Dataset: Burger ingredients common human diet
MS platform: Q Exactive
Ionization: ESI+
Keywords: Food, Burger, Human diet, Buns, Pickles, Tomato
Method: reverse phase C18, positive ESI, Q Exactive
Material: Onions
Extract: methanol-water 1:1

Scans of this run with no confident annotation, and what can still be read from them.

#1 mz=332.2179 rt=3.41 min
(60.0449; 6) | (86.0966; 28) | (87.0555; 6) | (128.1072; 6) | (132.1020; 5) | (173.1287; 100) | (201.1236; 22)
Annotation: [M+H]+ of C15H29N3O5; a weak lead is Ser-Ile-Leu, CCC(C)C(NC(=O)C(N)CO)C(=O)NC(CC(C)C)C(=O)O or something close to it. Likely class: Carboxylic acids and derivatives.
Possible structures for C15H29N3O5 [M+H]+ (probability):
- Ser-Ile-Ile, CCC(C)C(NC(=O)C(NC(=O)C(N)CO)C(C)CC)C(=O)O: 16%
- Ser-Ile-Leu, CCC(C)C(NC(=O)C(N)CO)C(=O)NC(CC(C)C)C(=O)O: 10%
- Ser-Leu-Leu, CC(C)CC(NC(=O)C(CC(C)C)NC(=O)C(N)CO)C(=O)O: 4%
- Ser-Leu-Ile, CCC(C)C(NC(=O)C(CC(C)C)NC(=O)C(N)CO)C(=O)O: 4%
- something else: 66%
Peaks:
- 60.0449 = C2H6NO+
- 86.0966 = C5H12N+
- 87.0555 = C3H7N2O+
- 128.1072 = C7H14NO+
- 132.1020 = C6H14NO2+
- 173.1287 = C8H17N2O2+ (C7H13NO3 lost)
- 201.1236 = C9H17N2O3+ (C6H13NO2 lost)

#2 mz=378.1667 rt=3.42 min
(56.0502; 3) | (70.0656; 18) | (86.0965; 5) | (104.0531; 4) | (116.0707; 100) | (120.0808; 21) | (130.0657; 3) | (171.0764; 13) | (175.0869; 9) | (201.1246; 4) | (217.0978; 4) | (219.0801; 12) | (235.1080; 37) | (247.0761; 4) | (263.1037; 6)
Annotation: Likely Asp-Phe-Pro, NC(CC(=O)O)C(=O)NC(Cc1ccccc1)C(=O)N1CCCC1C(=O)O or a close isomer (C18H23N3O6, [M+H]+). Likely class: Carboxylic acids and derivatives.
Possible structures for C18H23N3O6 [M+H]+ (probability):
- Asp-Phe-Pro, NC(CC(=O)O)C(=O)NC(Cc1ccccc1)C(=O)N1CCCC1C(=O)O: 71%
- something else: 29%
Peaks:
- 70.0656 = C4H8N+
- 86.0965 = C5H12N+
- 116.0707 = C5H10NO2+
- 120.0808 = C8H10N+
- 171.0764 = C7H11N2O3+
- 175.0869 = C10H11N2O+
- 219.0801 = C16H11O+ (C2H13N3O5 lost)
- 235.1080 = C12H15N2O3+ (C6H9NO3 lost)
- 263.1037 = C13H15N2O4+ (C5H9NO2 lost)

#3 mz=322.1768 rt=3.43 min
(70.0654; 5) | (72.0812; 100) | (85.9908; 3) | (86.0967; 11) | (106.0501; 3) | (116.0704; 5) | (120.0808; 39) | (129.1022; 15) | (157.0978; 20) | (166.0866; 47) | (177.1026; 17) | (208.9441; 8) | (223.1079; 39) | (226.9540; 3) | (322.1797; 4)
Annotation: [M+H]+ of C16H23N3O4; a weak lead is Val-Gly-Phe, CC(C)C(N)C(=O)NCC(=O)NC(Cc1ccccc1)C(=O)O or something close to it. Likely class: Polypeptides.
Possible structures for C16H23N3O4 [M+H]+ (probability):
- Val-Gly-Phe, CC(C)C(N)C(=O)NCC(=O)NC(Cc1ccccc1)C(=O)O: 66%
- something else: 34%
Peaks:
- 70.0654 = C4H8N+
- 72.0812 = C4H10N+
- 86.0967 = C5H12N+
- 116.0704 = C5H10NO2+
- 120.0808 = C8H10N+
- 129.1022 = C6H13N2O+ (C10H11NO3 lost)
- 157.0978 = C7H13N2O2+ (C9H11NO2 lost)
- 166.0866 = C9H12NO2+ (C7H12N2O2 lost)
- 177.1026 = C10H13N2O+ (C6H11NO3 lost)
- 223.1079 = C11H15N2O3+ (C5H9NO lost)
- 322.1797 = precursor

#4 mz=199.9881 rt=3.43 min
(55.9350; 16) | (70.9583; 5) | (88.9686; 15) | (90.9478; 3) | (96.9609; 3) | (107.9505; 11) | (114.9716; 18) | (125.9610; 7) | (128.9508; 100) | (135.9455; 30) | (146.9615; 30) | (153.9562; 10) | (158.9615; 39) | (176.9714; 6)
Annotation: Reads as inorganic or metal-containing ion.

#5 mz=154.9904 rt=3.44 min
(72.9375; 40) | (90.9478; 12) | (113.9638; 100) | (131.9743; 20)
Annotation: Reads as inorganic or metal-containing ion.

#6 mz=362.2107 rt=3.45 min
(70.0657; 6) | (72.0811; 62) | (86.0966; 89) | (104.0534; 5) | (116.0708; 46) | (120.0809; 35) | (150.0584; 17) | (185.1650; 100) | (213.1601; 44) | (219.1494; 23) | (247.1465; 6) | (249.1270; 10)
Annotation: Likely formula C16H31N3O4S ([M+H]+, ion C16H32N3O4S+). Likely class: Polypeptides.
Possible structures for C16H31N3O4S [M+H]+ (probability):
- Ile-Val-Met, CCC(C)C(N)C(=O)NC(C(=O)NC(CCSC)C(=O)O)C(C)C: 19%
- Leu-Val-Met, CSCCC(NC(=O)C(NC(=O)C(N)CC(C)C)C(C)C)C(=O)O: 5%
- Val-Ile-Met, CCC(C)C(NC(=O)C(N)C(C)C)C(=O)NC(CCSC)C(=O)O: 4%
- something else: 72%
Peaks:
- 70.0657 = C4H8N+
- 72.0811 = C4H10N+
- 86.0966 = C5H12N+
- 104.0534 = C4H10NS+
- 116.0708 = C5H10NO2+
- 120.0809 = C8H10N+
- 150.0584 = C5H12NO2S+
- 185.1650 = C10H21N2O+ (C6H11NO3S lost)
- 213.1601 = C11H21N2O2+ (C5H11NO2S lost)
- 219.1494 = C13H19N2O+ (C3H13NO3S lost)
- 249.1270 = C10H21N2O3S+ (C6H11NO lost)

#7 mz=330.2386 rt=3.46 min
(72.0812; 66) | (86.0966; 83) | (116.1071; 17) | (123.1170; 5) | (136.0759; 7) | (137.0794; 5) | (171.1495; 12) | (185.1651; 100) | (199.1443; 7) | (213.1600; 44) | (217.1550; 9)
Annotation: [M+H]+ of C16H31N3O4; a weak lead is Val-Val-Ile, CCC(C)C(NC(=O)C(NC(=O)C(N)C(C)C)C(C)C)C(=O)O or something close to it. Likely class: Polypeptides.
Possible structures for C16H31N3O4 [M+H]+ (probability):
- Val-Val-Ile, CCC(C)C(NC(=O)C(NC(=O)C(N)C(C)C)C(C)C)C(=O)O: 11%
- Val-Ile-Val, CCC(C)C(NC(=O)C(N)C(C)C)C(=O)NC(C(=O)O)C(C)C: 11%
- something else: 78%
Peaks:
- 72.0812 = C4H10N+
- 86.0966 = C5H12N+
- 116.1071 = C6H14NO+
- 123.1170 = C9H15+
- 136.0759 = C8H10NO+ (C8H22N2O3 lost)
- 171.1495 = C9H19N2O+ (C7H13NO3 lost)
- 185.1651 = C10H21N2O+ (C6H11NO3 lost)
- 199.1443 = C10H19N2O2+ (C6H13NO2 lost)
- 213.1600 = C11H21N2O2+ (C5H11NO2 lost)
- 217.1550 = C10H21N2O3+ (C6H11NO lost)

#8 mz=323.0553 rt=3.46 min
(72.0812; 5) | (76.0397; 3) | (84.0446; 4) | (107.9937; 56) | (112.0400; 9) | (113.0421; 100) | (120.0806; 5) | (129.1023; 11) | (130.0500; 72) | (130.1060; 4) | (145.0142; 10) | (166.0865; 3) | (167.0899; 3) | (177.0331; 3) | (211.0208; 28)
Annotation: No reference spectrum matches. No formula scored well. Small ions: 130.0500 C5H8NO3+, 129.1023 C6H13N2O+, 112.0400 C5H6NO2+, 72.0812 C4H10N+.

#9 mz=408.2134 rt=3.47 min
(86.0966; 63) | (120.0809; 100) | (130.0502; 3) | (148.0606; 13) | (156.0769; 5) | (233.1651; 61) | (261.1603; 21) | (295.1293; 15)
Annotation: Likely formula C20H29N3O6 ([M+H]+, ion C20H30N3O6+). Likely class: Polypeptides.
Possible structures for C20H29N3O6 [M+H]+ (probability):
- Leu-Phe-Glu, CC(C)CC(N)C(=O)NC(Cc1ccccc1)C(=O)NC(CCC(=O)O)C(=O)O: 28%
- Ile-Phe-Glu, CCC(C)C(N)C(=O)NC(Cc1ccccc1)C(=O)NC(CCC(=O)O)C(=O)O: 17%
- something else: 55%
Peaks:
- 86.0966 = C5H12N+
- 120.0809 = C8H10N+
- 148.0606 = C5H10NO4+
- 156.0769 = C6H10N3O2+
- 233.1651 = C14H21N2O+ (C6H9NO5 lost)
- 261.1603 = C15H21N2O2+ (C5H9NO4 lost)
- 295.1293 = C14H19N2O5+ (C6H11NO lost)

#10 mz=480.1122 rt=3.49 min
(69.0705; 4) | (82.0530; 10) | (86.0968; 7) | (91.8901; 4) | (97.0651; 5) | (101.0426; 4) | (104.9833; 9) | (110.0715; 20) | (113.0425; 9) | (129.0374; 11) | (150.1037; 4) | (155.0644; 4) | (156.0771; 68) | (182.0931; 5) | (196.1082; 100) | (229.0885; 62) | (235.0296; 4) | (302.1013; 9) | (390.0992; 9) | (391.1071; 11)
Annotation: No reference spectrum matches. No formula scored well. Small ions: 156.0771 C6H10N3O2+, 110.0715 C5H8N3+, 97.0651 C6H9O+, 86.0968 C5H12N+. Often a marker: 110.0715 (histidine immonium); isomers are possible.

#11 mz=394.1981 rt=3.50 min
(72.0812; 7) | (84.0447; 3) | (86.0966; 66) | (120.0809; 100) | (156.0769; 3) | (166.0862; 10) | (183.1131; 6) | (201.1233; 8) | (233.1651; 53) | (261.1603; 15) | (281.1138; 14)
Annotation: [M+H]+ of C19H27N3O6; a weak lead is Leu-Phe-Asp, CC(C)CC(N)C(=O)NC(Cc1ccccc1)C(=O)NC(CC(=O)O)C(=O)O or something close to it. Likely class: Carboxylic acids and derivatives.
Possible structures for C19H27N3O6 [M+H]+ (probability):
- Ile-Phe-Asp, CCC(C)C(N)C(=O)NC(Cc1ccccc1)C(=O)NC(CC(=O)O)C(=O)O: 30%
- Leu-Phe-Asp, CC(C)CC(N)C(=O)NC(Cc1ccccc1)C(=O)NC(CC(=O)O)C(=O)O: 9%
- something else: 61%
Peaks:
- 72.0812 = C4H10N+
- 86.0966 = C5H12N+
- 120.0809 = C8H10N+
- 166.0862 = C9H12NO2+
- 183.1131 = C9H15N2O2+
- 201.1233 = C9H17N2O3+ (C10H11NO3 lost)
- 233.1651 = C14H21N2O+ (C5H7NO5 lost)
- 261.1603 = C15H21N2O2+ (C4H7NO4 lost)
- 281.1138 = C13H17N2O5+ (C6H11NO lost)

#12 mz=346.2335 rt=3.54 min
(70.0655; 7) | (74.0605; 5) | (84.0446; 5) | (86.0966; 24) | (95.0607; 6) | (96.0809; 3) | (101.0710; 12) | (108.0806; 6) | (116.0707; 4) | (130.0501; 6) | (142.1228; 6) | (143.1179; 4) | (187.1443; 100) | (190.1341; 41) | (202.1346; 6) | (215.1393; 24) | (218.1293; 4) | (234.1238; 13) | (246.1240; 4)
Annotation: [M+H]+ of C16H31N3O5; a weak lead is Thr-Ile-Leu, CCC(C)C(NC(=O)C(N)C(C)O)C(=O)NC(CC(C)C)C(=O)O or something close to it. Likely class: Polypeptides.
Possible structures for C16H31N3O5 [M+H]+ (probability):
- Thr-Ile-Leu, CCC(C)C(NC(=O)C(N)C(C)O)C(=O)NC(CC(C)C)C(=O)O: 8%
- Thr-Ile-Ile, CCC(C)C(NC(=O)C(NC(=O)C(N)C(C)O)C(C)CC)C(=O)O: 5%
- Thr-Leu-Leu, CC(C)CC(NC(=O)C(CC(C)C)NC(=O)C(N)C(C)O)C(=O)O: 5%
- Thr-Leu-Ile, CCC(C)C(NC(=O)C(CC(C)C)NC(=O)C(N)C(C)O)C(=O)O: 4%
- something else: 78%
Peaks:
- 70.0655 = C4H8N+
- 74.0605 = C3H8NO+
- 84.0446 = C4H6NO+
- 86.0966 = C5H12N+
- 95.0607 = C5H7N2+
- 101.0710 = C4H9N2O+
- 108.0806 = C7H10N+
- 130.0501 = C5H8NO3+
- 142.1228 = C8H16NO+
- 187.1443 = C9H19N2O2+ (C7H13NO3 lost)
- 190.1341 = C11H16N3+ (C5H16O5 lost)
- 215.1393 = C10H19N2O3+ (C6H13NO2 lost)

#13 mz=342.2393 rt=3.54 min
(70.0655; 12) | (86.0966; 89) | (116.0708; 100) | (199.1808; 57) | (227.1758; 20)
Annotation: [M+H]+ of C17H31N3O4; a weak lead is Ile-Ile-Pro, CCC(C)C(N)C(=O)NC(C(=O)N1CCCC1C(=O)O)C(C)CC or something close to it. Likely class: Carboxylic acids and derivatives.
Possible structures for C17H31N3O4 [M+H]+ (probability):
- Ile-Ile-Pro, CCC(C)C(N)C(=O)NC(C(=O)N1CCCC1C(=O)O)C(C)CC: 25%
- Ile-Leu-Pro, CCC(C)C(N)C(=O)NC(CC(C)C)C(=O)N1CCCC1C(=O)O: 8%
- Leu-Ile-Pro, CCC(C)C(NC(=O)C(N)CC(C)C)C(=O)N1CCCC1C(=O)O: 5%
- Leu-Leu-Pro, CC(C)CC(N)C(=O)NC(CC(C)C)C(=O)N1CCCC1C(=O)O: 5%
- something else: 57%
Peaks:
- 70.0655 = C4H8N+
- 86.0966 = C5H12N+
- 116.0708 = C5H10NO2+
- 199.1808 = C11H23N2O+ (C6H9NO3 lost)
- 227.1758 = C12H23N2O2+ (C5H9NO2 lost)

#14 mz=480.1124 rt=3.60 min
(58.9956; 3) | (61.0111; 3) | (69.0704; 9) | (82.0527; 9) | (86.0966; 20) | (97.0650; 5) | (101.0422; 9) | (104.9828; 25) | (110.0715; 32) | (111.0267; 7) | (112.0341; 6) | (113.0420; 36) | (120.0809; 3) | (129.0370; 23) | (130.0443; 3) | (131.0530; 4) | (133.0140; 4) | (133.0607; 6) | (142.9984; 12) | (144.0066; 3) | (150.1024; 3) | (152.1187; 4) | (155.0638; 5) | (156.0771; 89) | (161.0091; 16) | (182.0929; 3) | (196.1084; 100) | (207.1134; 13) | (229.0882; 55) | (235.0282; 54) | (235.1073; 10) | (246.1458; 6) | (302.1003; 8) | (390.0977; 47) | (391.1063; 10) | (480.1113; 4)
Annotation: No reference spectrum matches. No formula scored well. Small ions: 156.0771 C6H10N3O2+, 110.0715 C5H8N3+, 86.0966 C5H12N+, 69.0704 C5H9+. Often a marker: 110.0715 (histidine immonium), 86.0966 (leucine or isoleucine immonium); isomers are possible.

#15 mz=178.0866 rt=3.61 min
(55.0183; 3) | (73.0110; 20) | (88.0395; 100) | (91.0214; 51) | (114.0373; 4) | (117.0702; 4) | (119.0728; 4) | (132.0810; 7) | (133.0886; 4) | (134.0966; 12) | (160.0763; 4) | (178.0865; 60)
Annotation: Tentative composition C10H12NO2+.
Peaks:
- 88.0395 = C3H6NO2+ (C7H6 lost)
- 117.0702 = C9H9+ (CH3NO2 lost)
- 132.0810 = C9H10N+ (CH2O2 lost)
- 134.0966 = C9H12N+ (CO2 lost)
- 160.0763 = C10H10NO+ (H2O lost)
- 178.0865 = precursor

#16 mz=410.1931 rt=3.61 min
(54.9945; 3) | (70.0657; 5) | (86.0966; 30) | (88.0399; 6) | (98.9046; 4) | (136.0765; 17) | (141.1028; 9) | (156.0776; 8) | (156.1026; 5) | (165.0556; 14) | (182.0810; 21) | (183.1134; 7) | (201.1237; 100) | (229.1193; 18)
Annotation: [M+H]+ of C19H27N3O7; a weak lead is Asp-Ile-Tyr, CCC(C)C(NC(=O)C(N)CC(=O)O)C(=O)NC(Cc1ccc(O)cc1)C(=O)O or something close to it. Likely class: Polypeptides.
Possible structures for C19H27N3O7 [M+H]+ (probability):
- Asp-Ile-Tyr, CCC(C)C(NC(=O)C(N)CC(=O)O)C(=O)NC(Cc1ccc(O)cc1)C(=O)O: 32%
- Asp-Leu-Tyr, CC(C)CC(NC(=O)C(N)CC(=O)O)C(=O)NC(Cc1ccc(O)cc1)C(=O)O: 8%
- something else: 60%
Peaks:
- 70.0657 = C4H8N+
- 86.0966 = C5H12N+
- 88.0399 = C3H6NO2+
- 136.0765 = C8H10NO+
- 141.1028 = C7H13N2O+
- 156.0776 = C6H10N3O2+
- 156.1026 = C8H14NO2+
- 165.0556 = C9H9O3+
- 182.0810 = C9H12NO3+
- 183.1134 = C9H15N2O2+
- 201.1237 = C9H17N2O3+
- 229.1193 = C10H17N2O4+ (C9H11NO3 lost)
